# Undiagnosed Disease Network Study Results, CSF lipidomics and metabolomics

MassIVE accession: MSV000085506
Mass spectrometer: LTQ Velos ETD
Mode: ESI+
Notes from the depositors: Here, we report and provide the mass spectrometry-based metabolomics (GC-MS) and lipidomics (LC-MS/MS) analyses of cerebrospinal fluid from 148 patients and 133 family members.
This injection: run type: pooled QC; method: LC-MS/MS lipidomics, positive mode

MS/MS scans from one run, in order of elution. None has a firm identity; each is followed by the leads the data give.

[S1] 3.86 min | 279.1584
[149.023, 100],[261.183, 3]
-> [M+H]+ of C16H22O4; a weak lead is Dibutyl phthalate, CCCCOC(=O)c1ccccc1C(=O)OCCCC or something close to it. Class: Benzene and substituted derivatives. Confidence 0.51.
Candidates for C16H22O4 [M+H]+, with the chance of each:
  Dibutyl phthalate, CCCCOC(=O)c1ccccc1C(=O)OCCCC, p=51%
  Diisobutyl phthalate, CC(C)COC(=O)c1ccccc1C(=O)OCC(C)C, p=7%
  MEHP, CCCCC(CC)COC(=O)c1ccccc1C(=O)O, p=5%
  other, p=37%
Peak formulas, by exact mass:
  149.023 = C8H5O3+

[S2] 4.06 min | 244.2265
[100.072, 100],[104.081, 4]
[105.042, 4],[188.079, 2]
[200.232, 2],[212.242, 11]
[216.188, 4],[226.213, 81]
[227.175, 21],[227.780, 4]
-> Ion formula probably C14H30NO2+. This scan alone may not settle the call. Some main peaks are unassigned, so the spectrum may be mixed.

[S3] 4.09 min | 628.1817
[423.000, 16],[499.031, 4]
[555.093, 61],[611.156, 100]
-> Precursor loses NH3 to 611.156. Ranked ion formulas (unconfirmed): C22H34N3O18+ (100% of fragment height); C25H35NNaO16+ (100% of fragment height). If C22H34N3O18+: fragments: 611.156 C22H31N2O18+, 555.093 C18H23N2O18+, 499.031 C14H15N2O18+, 423.000 C8H11N2O18+. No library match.

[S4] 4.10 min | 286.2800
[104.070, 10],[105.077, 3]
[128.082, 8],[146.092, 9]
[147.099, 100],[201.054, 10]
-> Formula: undetermined. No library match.

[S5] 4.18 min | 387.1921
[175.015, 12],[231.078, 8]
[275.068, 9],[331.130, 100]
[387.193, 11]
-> Precursor loses C4H8 to 331.130. Ranked ion formulas (unconfirmed): C19H32O6P+ (100% of fragment height); C24H28NaO3+ (100% of fragment height). If C19H32O6P+: fragment formulas: 331.130 C15H24O6P+, 275.068 C11H16O6P+, 231.078 C10H16O4P+, 175.015 C6H8O4P+. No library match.

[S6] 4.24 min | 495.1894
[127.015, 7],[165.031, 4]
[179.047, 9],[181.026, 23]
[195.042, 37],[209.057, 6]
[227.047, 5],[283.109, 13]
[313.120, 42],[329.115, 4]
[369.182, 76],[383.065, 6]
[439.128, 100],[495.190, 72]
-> Precursor loses C4H8 to 439.128. Ranked ion formulas (unconfirmed): C21H37O9P2+ (100% of fragment height). If right, neutral C21H36O9P2, [M+H]+. If C21H37O9P2+: fragment formulas: 439.128 C17H29O9P2+, 383.065 C13H21O9P2+, 369.182 C19H30O5P+, 329.115 C15H22O6P+, 313.120 C15H22O5P+, 283.109 C14H20O4P+, 227.047 C10H12O4P+, 209.057 C7H14O5P+, 195.042 C6H12O5P+, 181.026 C5H10O5P+, 179.047 C6H12O4P+, 127.015 C2H8O4P+. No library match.

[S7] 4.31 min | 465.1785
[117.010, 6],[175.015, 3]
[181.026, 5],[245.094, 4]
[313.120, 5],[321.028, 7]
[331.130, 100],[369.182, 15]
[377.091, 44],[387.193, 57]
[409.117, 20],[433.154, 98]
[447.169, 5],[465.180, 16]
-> Precursor loses CH4O to 433.154, C4H8 to 409.117. Ranked ion formulas (unconfirmed): C20H35O8P2+ (100% of fragment height). If right, neutral C20H34O8P2, [M+H]+. If C20H35O8P2+: assigned ions: 447.169 C20H33O7P2+, 433.154 C19H31O7P2+, 409.117 C16H27O8P2+, 377.091 C15H23O7P2+, 369.182 C19H30O5P+, 321.028 C11H15O7P2+, 313.120 C15H22O5P+, 245.094 C11H18O4P+, 181.026 C5H10O5P+. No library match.

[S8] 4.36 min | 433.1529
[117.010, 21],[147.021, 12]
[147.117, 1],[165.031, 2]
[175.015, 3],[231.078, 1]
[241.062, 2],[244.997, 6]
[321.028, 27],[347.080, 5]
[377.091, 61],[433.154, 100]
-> Ion formula probably C19H31O7P2+. Confidence 0.54.
Candidates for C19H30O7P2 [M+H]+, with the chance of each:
  CC(C)(C)c1ccc(OP2(=O)OCC3(COP(=O)(O)C3)CO2)c(C(C)(C)C)c1 (in silico), p=16%
  other, p=84%
Peak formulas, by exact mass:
  433.154 = precursor
  377.091 = C15H23O7P2+ (C4H8 lost)
  347.080 = C14H21O6P2+ (C5H10O lost)
  321.028 = C11H15O7P2+
  244.997 = C5H11O7P2+
  175.015 = C6H8O4P+
  147.021 = C5H8O3P+

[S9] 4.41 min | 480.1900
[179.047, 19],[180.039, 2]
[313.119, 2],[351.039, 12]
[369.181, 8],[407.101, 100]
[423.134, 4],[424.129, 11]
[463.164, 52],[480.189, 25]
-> Precursor loses NH3 to 463.164, C4H8 to 424.129. Ranked ion formulas (unconfirmed): C25H32NNaO5P+ (89% of fragment height). If right, neutral C25H32NO5P, [M+Na]+. If C25H32NNaO5P+: fragment formulas: 463.164 C25H29NaO5P+, 424.129 C21H24NNaO5P+, 423.134 C22H25NaO5P+, 407.101 C21H21NaO5P+, 351.039 C17H13NaO5P+. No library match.

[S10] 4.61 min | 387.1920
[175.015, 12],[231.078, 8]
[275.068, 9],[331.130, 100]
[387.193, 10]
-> Precursor loses C4H8 to 331.130. Ranked ion formulas (unconfirmed): C19H32O6P+ (100% of fragment height); C24H28NaO3+ (100% of fragment height). If C19H32O6P+: assigned ions: 331.130 C15H24O6P+, 275.068 C11H16O6P+, 231.078 C10H16O4P+, 175.015 C6H8O4P+. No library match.

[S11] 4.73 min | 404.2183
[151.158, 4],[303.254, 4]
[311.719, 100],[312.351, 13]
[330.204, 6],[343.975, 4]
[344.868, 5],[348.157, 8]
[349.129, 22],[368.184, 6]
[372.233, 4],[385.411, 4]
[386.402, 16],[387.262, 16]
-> Ion formula probably C22H26N7O+. This scan alone may not settle the call. Some main peaks are unassigned, so the spectrum may be mixed.

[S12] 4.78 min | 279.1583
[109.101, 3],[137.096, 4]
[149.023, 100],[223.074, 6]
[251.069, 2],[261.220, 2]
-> [M+H]+ of C16H22O4; a weak lead is Dibutyl phthalate, CCCCOC(=O)c1ccccc1C(=O)OCCCC or something close to it. Class: Benzene and substituted derivatives. Confidence 0.51.
Candidates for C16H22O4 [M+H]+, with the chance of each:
  Dibutyl phthalate, CCCCOC(=O)c1ccccc1C(=O)OCCCC, p=51%
  Diisobutyl phthalate, CC(C)COC(=O)c1ccccc1C(=O)OCC(C)C, p=7%
  MEHP, CCCCC(CC)COC(=O)c1ccccc1C(=O)O, p=5%
  other, p=37%
Peak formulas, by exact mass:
  149.023 = C8H5O3+

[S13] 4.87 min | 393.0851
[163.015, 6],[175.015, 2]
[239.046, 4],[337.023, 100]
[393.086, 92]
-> Precursor loses C4H8 to 337.023. Ranked ion formulas (unconfirmed): C15H23O8P2+ (100% of fragment height); C20H19NaO5P+ (100% of fragment height). If right, neutral C15H22O8P2, [M+H]+. If C15H23O8P2+: fragments: 337.023 C11H15O8P2+, 163.015 C5H8O4P+. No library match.

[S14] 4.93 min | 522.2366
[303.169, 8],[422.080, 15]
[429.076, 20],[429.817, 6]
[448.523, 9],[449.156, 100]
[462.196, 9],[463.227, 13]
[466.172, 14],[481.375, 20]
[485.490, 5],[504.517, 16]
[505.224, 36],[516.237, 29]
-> Ion formula probably C32H32N3O4+. This scan alone may not settle the call. Some main peaks are unassigned, so the spectrum may be mixed.

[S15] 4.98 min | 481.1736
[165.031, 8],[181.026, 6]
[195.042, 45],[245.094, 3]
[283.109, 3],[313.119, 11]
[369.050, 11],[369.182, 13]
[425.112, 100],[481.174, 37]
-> Precursor loses C4H8 to 425.112. Ranked ion formulas (unconfirmed): C20H35O9P2+ (100% of fragment height); C25H31NaO6P+ (100% of fragment height). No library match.
